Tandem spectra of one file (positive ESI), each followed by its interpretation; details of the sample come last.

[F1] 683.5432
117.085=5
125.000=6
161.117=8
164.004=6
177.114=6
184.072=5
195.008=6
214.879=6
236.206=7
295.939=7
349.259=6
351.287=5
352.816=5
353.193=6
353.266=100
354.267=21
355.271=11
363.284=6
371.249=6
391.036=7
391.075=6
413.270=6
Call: Ion formula probably C38H76NaO8+. This scan alone may not settle the call. Estimated probability 0.89. It comes off at 8.4 min.

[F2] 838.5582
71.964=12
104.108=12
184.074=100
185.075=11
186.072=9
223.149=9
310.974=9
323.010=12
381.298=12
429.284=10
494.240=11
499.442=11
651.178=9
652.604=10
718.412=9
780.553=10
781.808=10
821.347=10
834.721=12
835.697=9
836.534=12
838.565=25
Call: Main product ions: 652.604 C44H78NO2+, 429.284 C23H41O7+, 381.298 C23H41O4+. Likely the lipid PC O-38:7;O3 (C46H80NO10P, [M+H]+). Estimated probability 0.75. It comes off at 9.2 min.

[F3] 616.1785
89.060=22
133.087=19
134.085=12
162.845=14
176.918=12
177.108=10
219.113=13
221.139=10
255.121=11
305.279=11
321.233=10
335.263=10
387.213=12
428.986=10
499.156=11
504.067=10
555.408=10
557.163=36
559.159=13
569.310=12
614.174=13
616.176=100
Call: Fragments with one fitting formula: 89.060 C4H9O2+. Often a marker: 89.060 (polyethylene glycol unit); isomers are possible. It comes off at 7.8 min.

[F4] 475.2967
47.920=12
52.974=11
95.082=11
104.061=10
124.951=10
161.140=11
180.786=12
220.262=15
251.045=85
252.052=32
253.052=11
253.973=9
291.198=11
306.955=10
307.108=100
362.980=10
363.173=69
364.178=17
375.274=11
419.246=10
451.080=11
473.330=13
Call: Ion formula probably C28H44O4P+. Likely class: Organic phosphoric acids and derivatives. Estimated probability 0.76. It comes off at 8.7 min.
Ranked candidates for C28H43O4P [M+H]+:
  CC(C)(C)CC(C)(C)c1ccc(OP(=O)(O)Oc2ccc(C(C)(C)CC(C)(C)C)cc2)cc1 (29%)
  bis(4-tert-butylphenyl) 2-ethylhexyl phosphate, CCCCC(CC)COP(=O)(Oc1ccc(C(C)(C)C)cc1)Oc1ccc(C(C)(C)C)cc1 (24%)
  bis(2,4-ditert-butylphenyl) hydrogen phosphate, CC(C)(C)c1ccc(OP(=O)(O)Oc2ccc(C(C)(C)C)cc2C(C)(C)C)c(C(C)(C)C)c1 (6%)
  other (41%)

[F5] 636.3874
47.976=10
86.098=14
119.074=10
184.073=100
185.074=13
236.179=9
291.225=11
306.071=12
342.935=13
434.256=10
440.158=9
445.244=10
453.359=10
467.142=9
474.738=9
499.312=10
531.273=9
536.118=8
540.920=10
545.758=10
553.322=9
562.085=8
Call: Ion formula probably C31H59NO10P+. Estimated probability 0.66. It comes off at 7.6 min.

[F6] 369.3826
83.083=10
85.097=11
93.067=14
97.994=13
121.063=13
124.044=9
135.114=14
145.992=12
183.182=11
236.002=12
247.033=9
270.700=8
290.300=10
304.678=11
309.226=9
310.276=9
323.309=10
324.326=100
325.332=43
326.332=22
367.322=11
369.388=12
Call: Precursor loses C2H7N to 324.326. Ion C23H49N2O+, likely [M+H]+ of C23H48N2O; structure open. It comes off at 7.9 min.

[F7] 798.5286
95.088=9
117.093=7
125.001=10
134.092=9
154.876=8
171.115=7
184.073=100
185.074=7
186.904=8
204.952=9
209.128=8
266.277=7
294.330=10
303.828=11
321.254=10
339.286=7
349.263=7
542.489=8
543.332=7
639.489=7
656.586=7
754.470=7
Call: Ion formula probably C43H77NO10P+. Likely class: Glycerophospholipids. Estimated probability 0.84. It comes off at 8.8 min.

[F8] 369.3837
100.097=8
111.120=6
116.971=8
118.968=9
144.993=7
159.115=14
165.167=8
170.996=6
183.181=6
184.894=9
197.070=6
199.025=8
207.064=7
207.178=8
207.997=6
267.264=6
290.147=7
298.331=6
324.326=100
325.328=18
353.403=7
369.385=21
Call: Precursor loses C2H7N to 324.326. Ion C23H49N2O+, likely [M+H]+ of C23H48N2O; structure open. Estimated probability 0.80. It comes off at 8.3 min.
Ranked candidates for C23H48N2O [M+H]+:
  Stearamidopropyl dimethylamine, CCCCCCCCCCCCCCCCCC(=O)NCCCN(C)C (46%)
  N-[3-(dimethylamino)propyl]-16-methylheptadecanamide, CC(C)CCCCCCCCCCCCCCC(=O)NCCCN(C)C (11%)
  N-[1-(dimethylamino)propan-2-yl]octadecanamide, CCCCCCCCCCCCCCCCCC(=O)NC(C)CN(C)C (5%)
  other (38%)

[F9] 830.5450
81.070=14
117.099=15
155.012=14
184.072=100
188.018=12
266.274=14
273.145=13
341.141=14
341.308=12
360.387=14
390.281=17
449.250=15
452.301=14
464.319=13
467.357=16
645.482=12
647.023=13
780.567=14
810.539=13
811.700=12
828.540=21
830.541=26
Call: Ion formula probably C46H82KNO7P+. It comes off at 8.9 min.

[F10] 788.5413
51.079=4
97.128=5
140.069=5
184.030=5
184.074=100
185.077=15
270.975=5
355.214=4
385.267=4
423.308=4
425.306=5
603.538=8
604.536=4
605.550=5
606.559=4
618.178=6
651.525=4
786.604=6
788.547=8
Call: A weak lead: PS 36:2, C42H78NO10P, [M+H]+. Estimated probability 0.58. It comes off at 9.4 min.

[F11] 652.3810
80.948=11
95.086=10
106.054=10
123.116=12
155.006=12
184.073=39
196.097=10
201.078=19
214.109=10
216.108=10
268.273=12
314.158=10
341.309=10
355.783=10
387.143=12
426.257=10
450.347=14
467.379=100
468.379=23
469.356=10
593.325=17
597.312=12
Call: Ion formula probably C31H59NO11P+. It comes off at 8.0 min.

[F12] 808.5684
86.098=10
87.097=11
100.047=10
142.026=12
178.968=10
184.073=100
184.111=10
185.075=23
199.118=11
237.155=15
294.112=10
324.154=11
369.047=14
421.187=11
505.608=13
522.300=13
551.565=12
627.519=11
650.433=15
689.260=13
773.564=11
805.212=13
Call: Ion C42H83NO11P+, likely [M+H]+ of C42H82NO11P; structure open. It comes off at 8.0 min.

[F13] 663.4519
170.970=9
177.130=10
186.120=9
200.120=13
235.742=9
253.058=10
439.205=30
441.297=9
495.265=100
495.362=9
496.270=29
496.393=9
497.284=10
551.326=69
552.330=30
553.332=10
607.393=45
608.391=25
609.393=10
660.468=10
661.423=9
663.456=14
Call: Precursor loses C4H8 to 607.393. Fragment formulas: 551.326 C34H48O4P+, 495.265 C30H40O4P+. Tentatively Tris(2,4-di-tert-butylphenyl)phosphate, CC(C)(C)c1ccc(OP(=O)(Oc2ccc(C(C)(C)C)cc2C(C)(C)C)Oc2ccc(C(C)(C)C)cc2C(C)(C)C)c(C(C)(C)C)c1 or a related isomer (C42H63O4P, [M+H]+). Estimated probability 0.58. It comes off at 9.6 min.
Ranked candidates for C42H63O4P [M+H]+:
  Tris(2,4-di-tert-butylphenyl)phosphate, CC(C)(C)c1ccc(OP(=O)(Oc2ccc(C(C)(C)C)cc2C(C)(C)C)Oc2ccc(C(C)(C)C)cc2C(C)(C)C)c(C(C)(C)C)c1 (21%)
  tris(2,6-ditert-butylphenyl) phosphate, CC(C)(C)c1cccc(C(C)(C)C)c1OP(=O)(Oc1c(C(C)(C)C)cccc1C(C)(C)C)Oc1c(C(C)(C)C)cccc1C(C)(C)C (4%)
  other (75%)

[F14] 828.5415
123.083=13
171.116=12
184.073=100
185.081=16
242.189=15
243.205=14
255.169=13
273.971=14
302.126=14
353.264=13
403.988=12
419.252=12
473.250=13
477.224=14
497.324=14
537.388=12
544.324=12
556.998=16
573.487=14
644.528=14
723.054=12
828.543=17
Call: Ion formula probably C44H79NO11P+. This scan alone may not settle the call. Estimated probability 0.81. It comes off at 8.8 min.
Ranked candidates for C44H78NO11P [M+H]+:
  CCCCCC=CCC1C(=CC2OC2CCCC(=O)OC(COC(=O)CCCCCCCCCCCCCCC)COP(=O)([O-])OCC[N+](C)(C)C)C(=O)CC1O (28%)
  other (72%)

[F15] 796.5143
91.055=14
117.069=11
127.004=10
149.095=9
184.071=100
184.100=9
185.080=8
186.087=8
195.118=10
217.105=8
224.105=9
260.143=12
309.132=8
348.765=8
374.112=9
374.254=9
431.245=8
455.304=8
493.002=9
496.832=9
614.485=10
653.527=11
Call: Ion formula probably C43H75NO10P+. This scan alone may not settle the call. It comes off at 8.8 min.

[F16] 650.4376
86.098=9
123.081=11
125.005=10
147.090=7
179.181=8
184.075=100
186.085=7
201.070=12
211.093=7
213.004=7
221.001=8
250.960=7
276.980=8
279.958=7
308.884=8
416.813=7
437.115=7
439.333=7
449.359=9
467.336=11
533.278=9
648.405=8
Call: Likely the lipid PC 25:1;O (C33H64NO9P, [M+H]+). Estimated probability 0.75. It comes off at 7.9 min.

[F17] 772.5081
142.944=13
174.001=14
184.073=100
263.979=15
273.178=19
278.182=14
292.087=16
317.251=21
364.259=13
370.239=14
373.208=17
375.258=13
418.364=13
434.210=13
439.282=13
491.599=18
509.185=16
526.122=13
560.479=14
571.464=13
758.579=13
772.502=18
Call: Ion formula probably C41H75NO10P+. This scan alone may not settle the call. Estimated probability 0.79. It comes off at 8.4 min.

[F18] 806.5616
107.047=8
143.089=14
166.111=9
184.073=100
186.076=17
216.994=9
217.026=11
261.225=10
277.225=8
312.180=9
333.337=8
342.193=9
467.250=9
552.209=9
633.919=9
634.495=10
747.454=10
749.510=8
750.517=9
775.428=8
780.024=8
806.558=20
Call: Ion formula probably C44H82NNaO8P+. Another ion of the same compound would help confirm this. Estimated probability 0.81. It comes off at 8.7 min.

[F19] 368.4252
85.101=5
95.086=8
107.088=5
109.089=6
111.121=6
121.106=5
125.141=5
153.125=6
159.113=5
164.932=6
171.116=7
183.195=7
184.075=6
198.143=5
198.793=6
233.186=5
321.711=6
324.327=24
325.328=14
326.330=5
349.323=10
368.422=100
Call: Fragments with one fitting formula: 95.086 C7H11+, 85.101 C6H13+. It comes off at 9.4 min.

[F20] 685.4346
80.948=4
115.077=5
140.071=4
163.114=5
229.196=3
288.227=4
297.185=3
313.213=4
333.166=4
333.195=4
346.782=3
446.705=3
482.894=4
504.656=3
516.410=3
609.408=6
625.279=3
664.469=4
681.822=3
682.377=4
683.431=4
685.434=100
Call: Ion formula C42H63NaO4P+; adduct and structure open. Another ion of the same compound would help confirm this. It comes off at 9.5 min.

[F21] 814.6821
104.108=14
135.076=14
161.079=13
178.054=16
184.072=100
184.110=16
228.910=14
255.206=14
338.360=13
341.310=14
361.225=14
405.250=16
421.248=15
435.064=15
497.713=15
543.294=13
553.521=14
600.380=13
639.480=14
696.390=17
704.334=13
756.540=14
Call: Ion formula probably C47H94N2O6P+. What was isolated is the M+1 isotope of that ion. It comes off at 8.3 min.

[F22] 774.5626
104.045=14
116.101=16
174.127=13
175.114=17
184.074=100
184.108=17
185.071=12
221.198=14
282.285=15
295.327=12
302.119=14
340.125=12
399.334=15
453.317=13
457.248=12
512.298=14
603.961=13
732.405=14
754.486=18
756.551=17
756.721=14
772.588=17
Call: Precursor loses H2O to 756.551. Main product ions: 756.551 C42H79NO8P+, 512.298 C23H47NO9P+, 174.127 C12H16N+. Likely the lipid PC 34:2;O (C42H80NO9P, [M+H]+). It comes off at 9.5 min.

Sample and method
Organism: Mus musculus
Mass spectrometer: maXis
Study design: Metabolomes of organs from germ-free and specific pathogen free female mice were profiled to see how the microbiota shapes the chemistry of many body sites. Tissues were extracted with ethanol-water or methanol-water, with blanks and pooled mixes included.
Health: healthy
Extract: ethanol-water (9:1)
Genotype: specific pathogen free
Method: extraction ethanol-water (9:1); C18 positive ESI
Sex: female
Study: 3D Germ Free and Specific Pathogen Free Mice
Keywords: mouse
